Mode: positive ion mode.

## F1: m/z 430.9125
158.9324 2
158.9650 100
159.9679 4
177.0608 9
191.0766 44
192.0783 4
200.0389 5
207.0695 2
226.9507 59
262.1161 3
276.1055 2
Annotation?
Likely salt cluster ion: C6O6F9Na4+. Confidence 0.95. Retention 54 s.

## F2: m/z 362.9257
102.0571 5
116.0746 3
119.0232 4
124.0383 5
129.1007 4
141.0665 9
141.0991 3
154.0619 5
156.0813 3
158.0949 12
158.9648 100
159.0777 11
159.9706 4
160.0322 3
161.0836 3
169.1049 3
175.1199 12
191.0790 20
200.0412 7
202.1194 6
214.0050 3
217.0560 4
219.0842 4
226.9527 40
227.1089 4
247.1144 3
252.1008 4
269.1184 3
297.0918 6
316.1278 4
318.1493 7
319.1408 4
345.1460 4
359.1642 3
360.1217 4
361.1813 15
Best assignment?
Likely salt cluster ion: C5HO6F6Na4+. A better scan would help confirm this. Confidence 0.94. Retention 56 s.

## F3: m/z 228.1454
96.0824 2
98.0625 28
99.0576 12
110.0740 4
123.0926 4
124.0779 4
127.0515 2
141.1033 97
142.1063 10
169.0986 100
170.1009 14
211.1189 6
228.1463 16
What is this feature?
Best ion formula, uncertain: C9H18N5O2+. This spectrum alone may not be enough to confirm it. Retention 63 s.

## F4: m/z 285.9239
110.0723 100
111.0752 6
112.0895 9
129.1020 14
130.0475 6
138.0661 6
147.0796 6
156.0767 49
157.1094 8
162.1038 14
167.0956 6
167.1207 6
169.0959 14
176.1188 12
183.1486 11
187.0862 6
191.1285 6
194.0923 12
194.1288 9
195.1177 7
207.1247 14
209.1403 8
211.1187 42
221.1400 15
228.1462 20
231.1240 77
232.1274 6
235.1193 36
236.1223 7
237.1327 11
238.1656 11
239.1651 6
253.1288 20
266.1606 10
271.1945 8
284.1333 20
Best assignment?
No confident match or formula. Retention 47 s.

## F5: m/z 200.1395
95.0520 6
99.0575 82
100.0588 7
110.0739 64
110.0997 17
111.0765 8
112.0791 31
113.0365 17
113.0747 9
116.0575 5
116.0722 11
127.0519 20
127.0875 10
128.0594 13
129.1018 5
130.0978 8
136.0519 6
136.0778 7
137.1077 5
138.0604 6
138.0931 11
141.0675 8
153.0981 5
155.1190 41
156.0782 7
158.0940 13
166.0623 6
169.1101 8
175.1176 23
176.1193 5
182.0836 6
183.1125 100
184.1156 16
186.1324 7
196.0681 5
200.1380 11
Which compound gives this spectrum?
Best ion formula, uncertain: C9H18N3O2+. This spectrum alone may not be enough to confirm it. Retention 61 s.

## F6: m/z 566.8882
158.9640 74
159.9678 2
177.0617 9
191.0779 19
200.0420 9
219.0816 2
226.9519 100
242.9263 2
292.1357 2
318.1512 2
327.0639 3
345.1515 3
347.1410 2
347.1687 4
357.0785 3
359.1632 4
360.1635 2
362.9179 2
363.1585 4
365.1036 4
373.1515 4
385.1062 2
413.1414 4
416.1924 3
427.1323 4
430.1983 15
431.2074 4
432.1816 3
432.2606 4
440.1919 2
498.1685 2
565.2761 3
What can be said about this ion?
Likely inorganic or metal-containing ion. A better scan would help confirm this. Confidence 0.74. Retention 57 s.

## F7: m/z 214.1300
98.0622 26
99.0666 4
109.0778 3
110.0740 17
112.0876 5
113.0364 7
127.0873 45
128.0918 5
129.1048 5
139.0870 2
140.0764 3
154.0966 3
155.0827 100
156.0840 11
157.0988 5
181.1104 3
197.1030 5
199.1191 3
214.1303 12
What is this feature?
Best ion formula, uncertain: C8H16N5O2+. This spectrum alone may not be enough to confirm it. Retention 59 s.

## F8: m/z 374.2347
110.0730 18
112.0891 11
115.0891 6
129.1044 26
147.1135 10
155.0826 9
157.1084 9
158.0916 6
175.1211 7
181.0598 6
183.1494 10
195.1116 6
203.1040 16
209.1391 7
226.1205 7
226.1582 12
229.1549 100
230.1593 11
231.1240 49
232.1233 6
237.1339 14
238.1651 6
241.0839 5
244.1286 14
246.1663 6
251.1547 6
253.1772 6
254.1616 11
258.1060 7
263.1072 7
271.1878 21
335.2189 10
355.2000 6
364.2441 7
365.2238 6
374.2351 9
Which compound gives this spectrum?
Small ions: 158.0916 C6H12N3O2+. Retention 67 s.

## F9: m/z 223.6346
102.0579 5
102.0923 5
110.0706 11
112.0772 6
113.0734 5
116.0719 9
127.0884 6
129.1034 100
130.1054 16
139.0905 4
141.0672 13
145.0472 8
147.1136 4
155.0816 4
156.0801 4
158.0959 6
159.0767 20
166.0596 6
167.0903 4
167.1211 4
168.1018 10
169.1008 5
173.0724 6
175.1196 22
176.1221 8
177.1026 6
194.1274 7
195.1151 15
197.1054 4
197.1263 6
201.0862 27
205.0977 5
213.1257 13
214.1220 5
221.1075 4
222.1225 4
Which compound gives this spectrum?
Unknown. Retention 60 s.

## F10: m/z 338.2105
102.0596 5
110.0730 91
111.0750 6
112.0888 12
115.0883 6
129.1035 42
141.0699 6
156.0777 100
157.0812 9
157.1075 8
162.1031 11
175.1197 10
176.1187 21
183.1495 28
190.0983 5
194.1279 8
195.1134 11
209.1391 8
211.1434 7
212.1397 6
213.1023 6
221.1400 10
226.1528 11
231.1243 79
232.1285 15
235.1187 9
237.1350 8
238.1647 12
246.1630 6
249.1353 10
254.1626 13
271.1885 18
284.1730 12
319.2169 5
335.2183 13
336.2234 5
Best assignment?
Small ions: 141.0699 C11H9+. Retention 49 s.

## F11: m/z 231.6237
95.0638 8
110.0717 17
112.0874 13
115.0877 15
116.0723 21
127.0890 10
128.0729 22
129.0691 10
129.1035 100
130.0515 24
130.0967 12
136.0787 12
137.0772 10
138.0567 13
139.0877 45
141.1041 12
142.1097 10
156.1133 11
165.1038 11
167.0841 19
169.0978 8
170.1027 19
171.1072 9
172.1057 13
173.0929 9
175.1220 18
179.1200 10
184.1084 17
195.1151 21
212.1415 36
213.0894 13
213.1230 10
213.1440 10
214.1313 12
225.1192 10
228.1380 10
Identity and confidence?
Unknown. Retention 62 s.

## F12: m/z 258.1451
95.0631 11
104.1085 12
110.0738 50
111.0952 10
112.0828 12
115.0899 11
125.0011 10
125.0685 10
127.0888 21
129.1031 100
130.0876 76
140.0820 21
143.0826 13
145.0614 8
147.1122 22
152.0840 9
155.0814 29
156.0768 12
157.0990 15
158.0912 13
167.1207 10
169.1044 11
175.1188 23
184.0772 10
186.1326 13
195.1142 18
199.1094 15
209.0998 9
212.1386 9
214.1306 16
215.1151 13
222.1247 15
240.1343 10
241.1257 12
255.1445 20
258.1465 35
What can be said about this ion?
Best ion formula, uncertain: C11H20N3O4+. A better scan would help confirm this. Retention 63 s.

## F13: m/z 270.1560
110.0735 3
141.0673 11
153.0668 2
165.1037 14
183.1134 15 C9H15N2O2+ (loss of C2H5N3O)
195.0793 4
210.1242 15 C10H16N3O2+ (loss of CH4N2O)
211.1081 100 C10H15N2O3+ (loss of CH5N3)
212.1115 14
213.0876 3
236.1040 2
270.1554 20 precursor
Identity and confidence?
Best ion formula, uncertain: C11H20N5O3+. A better scan would help confirm this. Confidence 0.70. Retention 63 s.

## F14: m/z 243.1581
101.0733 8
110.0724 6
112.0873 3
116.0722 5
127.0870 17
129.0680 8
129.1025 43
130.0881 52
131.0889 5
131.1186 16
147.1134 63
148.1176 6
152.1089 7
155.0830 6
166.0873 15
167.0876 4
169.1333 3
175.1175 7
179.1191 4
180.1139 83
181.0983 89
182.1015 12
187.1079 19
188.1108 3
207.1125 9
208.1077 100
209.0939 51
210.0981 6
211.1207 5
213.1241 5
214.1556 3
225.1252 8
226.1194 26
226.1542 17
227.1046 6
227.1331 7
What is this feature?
No annotation. Retention 68 s.

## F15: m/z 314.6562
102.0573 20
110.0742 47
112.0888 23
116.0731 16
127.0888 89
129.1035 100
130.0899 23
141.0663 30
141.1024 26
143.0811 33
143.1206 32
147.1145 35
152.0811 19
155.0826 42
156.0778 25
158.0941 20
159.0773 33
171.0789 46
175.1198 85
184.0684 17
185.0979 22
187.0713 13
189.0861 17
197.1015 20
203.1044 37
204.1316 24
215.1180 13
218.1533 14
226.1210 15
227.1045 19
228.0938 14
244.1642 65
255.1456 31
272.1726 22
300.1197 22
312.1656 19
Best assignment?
Unknown. Retention 64 s.

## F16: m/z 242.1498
110.0727 5
112.0774 3
114.0555 2
129.1026 3
130.0501 7 C5H8NO3+
134.0966 4
139.0877 2
141.0667 67
142.0700 6
147.0768 4
155.0850 2
167.0837 3
169.0623 4
170.0686 25 C7H10N2O3+•
179.1187 4
185.0925 6 C8H13N2O3+ (loss of C3H7N)
197.1278 13 C10H17N2O2+ (loss of CH3NO)
198.1323 2
209.0930 3
225.1234 100 C11H17N2O3+ (loss of NH3)
226.1260 17
242.1495 9 precursor
What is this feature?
Best ion formula, uncertain: C11H20N3O3+. Confidence 0.82. Retention 60 s.
Structure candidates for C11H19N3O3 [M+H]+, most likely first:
- NCCCCC1NC(=O)C2CC(O)CN2C1=O (in silico) (0.11)
- CC(C)CC1NC(=O)C(CCC(N)=O)NC1=O (0.08)
- other (0.81)

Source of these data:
Organism or sample type: Staphylococcus aureus
Acquired on: maXis
Sample: method: C18 reversed phase, ESI positive, maXis Q-TOF; treatment: monoculture; strain: JE2; material: culture supernatant XAD16 extract; medium: BHI liquid medium; setting: anaerobic culture
Title: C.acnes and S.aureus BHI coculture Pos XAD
